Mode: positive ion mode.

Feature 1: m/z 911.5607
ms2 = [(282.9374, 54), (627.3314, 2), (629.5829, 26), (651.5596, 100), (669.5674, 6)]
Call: C47H85NaO13P+; most likely C47H85O13P as [M+Na]+. No structure assigned. A better scan would help confirm this. (p = 0.75). Elutes at 51.5 min.
Annotated peaks: 629.5829 C40H78NaO3+

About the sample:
Organism or sample type: Homo sapiens
Mass spectrometer: LTQ Orbitrap Velos
Preparation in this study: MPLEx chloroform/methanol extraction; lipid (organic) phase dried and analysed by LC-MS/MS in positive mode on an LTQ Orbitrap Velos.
Time: 18 hours
Material: Calu-3 2B4 cells
Method: lipidomics, positive mode
Treatment: mock infection
Data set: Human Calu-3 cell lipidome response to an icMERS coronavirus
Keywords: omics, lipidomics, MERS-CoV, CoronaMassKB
